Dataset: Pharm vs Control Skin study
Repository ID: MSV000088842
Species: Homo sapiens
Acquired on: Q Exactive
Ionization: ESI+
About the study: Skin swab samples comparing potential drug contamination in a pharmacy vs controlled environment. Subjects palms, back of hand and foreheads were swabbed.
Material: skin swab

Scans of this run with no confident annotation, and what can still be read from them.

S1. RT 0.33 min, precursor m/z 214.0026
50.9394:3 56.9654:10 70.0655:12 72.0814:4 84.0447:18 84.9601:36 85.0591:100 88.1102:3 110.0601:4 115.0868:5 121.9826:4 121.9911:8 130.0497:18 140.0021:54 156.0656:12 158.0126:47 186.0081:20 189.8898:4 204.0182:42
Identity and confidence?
Likely calcium adduct ion: CaC6H8NO5+.

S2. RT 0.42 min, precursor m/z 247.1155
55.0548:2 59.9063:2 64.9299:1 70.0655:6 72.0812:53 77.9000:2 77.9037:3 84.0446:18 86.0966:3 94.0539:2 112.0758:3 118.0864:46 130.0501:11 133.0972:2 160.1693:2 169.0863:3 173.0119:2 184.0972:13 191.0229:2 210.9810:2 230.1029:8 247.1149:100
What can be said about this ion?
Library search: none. Formula: undetermined. Small ions: 118.0864 C5H12NO2+, 112.0758 C6H10NO+, 86.0966 C5H12N+, 84.0446 C4H6NO+, 72.0812 C4H10N+, 70.0655 C4H8N+. Often a marker: 84.0446 (glutamate or glutamine fragment); isomers are possible.

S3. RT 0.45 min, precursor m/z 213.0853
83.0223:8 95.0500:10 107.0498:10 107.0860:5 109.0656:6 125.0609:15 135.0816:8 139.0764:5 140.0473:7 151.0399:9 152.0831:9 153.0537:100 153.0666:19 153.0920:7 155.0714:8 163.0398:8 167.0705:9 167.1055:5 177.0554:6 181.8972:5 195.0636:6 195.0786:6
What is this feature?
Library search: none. Formula: undetermined. Small ions: 167.0705 C9H11O3+.

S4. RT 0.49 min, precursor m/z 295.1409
51.9017:4 61.0401:6 91.8912:5 96.0811:18[C6H10N+] 97.0651:100[C6H9O+] 114.0915:23[C6H12NO+] 120.0808:10[C8H10N+] 121.0401:8[C6H5N2O+] 139.0502:35[C6H7N2O2+] 157.0978:17[C7H13N2O2+] 202.1915:6 217.0981:14[C12H13N2O2+ (loss of CH6N2O2)] 234.1239:5[C12H16N3O2+ (loss of CH3NO2)] 277.1302:23[C13H17N4O3+ (loss of H2O)] 295.1409:70[C13H19N4O4+ precursor]
Annotation?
Ion formula probably C13H19N4O4+.

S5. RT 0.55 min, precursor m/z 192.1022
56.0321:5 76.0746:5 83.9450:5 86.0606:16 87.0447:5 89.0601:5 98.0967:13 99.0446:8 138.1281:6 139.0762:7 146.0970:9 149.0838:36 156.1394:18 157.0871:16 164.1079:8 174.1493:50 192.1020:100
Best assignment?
The ion is C11H14NO2+.

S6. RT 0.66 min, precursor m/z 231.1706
55.0548:2 69.0704:6[C5H9+] 72.0812:47[C4H10N+] 84.0445:2 86.0967:100[C5H12N+] 95.0489:3 97.0647:10[C6H9O+] 118.0864:5[C5H12NO2+] 123.0808:3 132.1020:4 139.0755:5[C8H11O2+ (loss of C3H12N2O)] 231.1712:4[C11H23N2O3+ precursor]
What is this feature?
Tentatively ValylIsoleucine, CCC(C)C(NC(=O)C(N)C(C)C)C(=O)O or a related isomer (C11H22N2O3, [M+H]+). Likely class: Carboxylic acids and derivatives.

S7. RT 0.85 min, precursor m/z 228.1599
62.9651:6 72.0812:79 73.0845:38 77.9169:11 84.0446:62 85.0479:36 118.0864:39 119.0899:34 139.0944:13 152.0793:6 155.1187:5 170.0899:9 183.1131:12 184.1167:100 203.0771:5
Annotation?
C12H22NO3+; most likely C12H21NO3 as [M+H]+. No structure assigned. Some main peaks are unassigned, so the spectrum may be mixed.

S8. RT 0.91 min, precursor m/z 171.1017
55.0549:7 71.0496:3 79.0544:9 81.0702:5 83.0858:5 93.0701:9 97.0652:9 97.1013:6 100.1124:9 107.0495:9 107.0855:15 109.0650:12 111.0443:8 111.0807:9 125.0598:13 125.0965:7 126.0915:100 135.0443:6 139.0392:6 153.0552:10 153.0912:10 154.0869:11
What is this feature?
C9H15O3+; most likely C9H14O3 as [M+H]+. No structure assigned. Some main peaks are unassigned, so the spectrum may be mixed.
